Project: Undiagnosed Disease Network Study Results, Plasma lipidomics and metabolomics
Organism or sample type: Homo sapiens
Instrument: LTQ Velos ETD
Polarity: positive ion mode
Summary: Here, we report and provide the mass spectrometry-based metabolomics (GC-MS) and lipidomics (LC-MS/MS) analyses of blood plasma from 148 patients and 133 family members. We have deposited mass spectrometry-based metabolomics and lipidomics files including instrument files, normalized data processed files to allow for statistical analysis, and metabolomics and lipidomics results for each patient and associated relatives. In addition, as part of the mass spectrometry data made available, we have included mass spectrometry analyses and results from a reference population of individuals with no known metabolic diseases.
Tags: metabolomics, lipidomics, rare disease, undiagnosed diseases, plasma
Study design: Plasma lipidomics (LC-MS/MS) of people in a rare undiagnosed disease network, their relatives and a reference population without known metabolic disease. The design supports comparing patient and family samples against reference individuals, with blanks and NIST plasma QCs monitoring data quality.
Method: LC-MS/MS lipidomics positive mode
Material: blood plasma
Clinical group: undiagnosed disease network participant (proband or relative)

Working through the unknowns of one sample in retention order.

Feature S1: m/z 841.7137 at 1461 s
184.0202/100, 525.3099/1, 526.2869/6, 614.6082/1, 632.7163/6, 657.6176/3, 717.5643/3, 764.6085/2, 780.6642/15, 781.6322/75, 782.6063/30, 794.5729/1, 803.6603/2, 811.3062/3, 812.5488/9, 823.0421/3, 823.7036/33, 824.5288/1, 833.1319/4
Ion formula probably C49H98N2O6P+.

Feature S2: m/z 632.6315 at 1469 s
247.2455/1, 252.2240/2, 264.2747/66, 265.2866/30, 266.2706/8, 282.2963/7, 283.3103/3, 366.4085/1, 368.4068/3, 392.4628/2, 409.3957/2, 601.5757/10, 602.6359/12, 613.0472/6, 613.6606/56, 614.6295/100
Reads as inorganic or metal-containing ion. Confidence 0.80.

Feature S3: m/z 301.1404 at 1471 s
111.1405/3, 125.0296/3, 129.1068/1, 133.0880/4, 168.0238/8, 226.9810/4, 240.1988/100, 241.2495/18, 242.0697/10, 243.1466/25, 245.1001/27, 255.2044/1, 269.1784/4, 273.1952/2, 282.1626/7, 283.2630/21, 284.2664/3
Composition C16H22NaO4+; not identified further. This ion alone may not settle the call. Some main peaks are unassigned, so the spectrum may be mixed.

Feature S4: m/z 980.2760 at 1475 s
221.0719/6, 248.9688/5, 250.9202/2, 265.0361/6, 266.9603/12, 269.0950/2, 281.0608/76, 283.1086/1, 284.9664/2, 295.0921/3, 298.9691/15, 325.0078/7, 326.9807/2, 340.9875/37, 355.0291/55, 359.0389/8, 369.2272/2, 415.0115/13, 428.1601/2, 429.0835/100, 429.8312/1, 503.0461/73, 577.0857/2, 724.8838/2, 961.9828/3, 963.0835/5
Reads as siloxane background ion. A better scan would help confirm this. Confidence 0.93.

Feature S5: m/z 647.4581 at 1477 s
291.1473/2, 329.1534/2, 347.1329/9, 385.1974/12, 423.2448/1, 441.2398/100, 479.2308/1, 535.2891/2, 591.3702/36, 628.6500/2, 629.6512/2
Composition C42H64O3P+; not identified further. A better scan would help confirm this. Some main peaks are unassigned, so the spectrum may be mixed.

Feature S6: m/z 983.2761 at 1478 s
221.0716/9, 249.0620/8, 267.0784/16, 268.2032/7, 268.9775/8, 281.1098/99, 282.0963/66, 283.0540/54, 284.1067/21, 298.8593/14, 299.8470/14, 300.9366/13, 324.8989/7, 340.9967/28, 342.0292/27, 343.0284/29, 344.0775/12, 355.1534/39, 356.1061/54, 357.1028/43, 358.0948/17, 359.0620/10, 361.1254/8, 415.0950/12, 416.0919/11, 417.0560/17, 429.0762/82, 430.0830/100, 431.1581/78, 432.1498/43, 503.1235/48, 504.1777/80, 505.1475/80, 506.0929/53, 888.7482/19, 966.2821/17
Reads as siloxane background ion. A better scan would help confirm this. Confidence 0.93.

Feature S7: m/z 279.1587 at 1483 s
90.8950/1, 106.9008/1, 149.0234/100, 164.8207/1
C16H23O4+; most likely C16H22O4 as [M+H]+. No structure assigned. Likely class: Benzene and substituted derivatives. Confidence 0.77.
Ranked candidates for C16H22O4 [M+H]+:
- Dibutyl phthalate, CCCCOC(=O)c1ccccc1C(=O)OCCCC, p=27%
- Diisobutyl phthalate, CC(C)COC(=O)c1ccccc1C(=O)OCC(C)C, p=8%
- Octyl hydrogen phthalate, CCCCCCCCOC(=O)c1ccccc1C(=O)O, p=7%
- something else, p=58%
Peak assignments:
- 149.0234 C8H5O3+

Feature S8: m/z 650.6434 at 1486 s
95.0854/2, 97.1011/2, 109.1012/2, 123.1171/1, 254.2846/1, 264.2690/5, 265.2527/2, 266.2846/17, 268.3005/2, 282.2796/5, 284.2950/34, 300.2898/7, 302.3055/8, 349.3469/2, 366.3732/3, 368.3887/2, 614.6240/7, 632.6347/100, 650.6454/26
Tentatively the lipid Cer 42:1;O2 (C42H83NO3, [M+H]+). Confidence 0.67.
Peak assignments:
- 264.2690 C18H34N+
- 266.2846 C18H36N+
- 282.2796 C18H36NO+
- 284.2950 C18H38NO+
- 300.2898 C18H38NO2+
- 302.3055 C18H40NO2+
- 614.6240 C42H80NO+ (2 H2O lost)
- 632.6347 C42H82NO2+ (H2O lost)
- 650.6454 C42H84NO3+ (precursor)
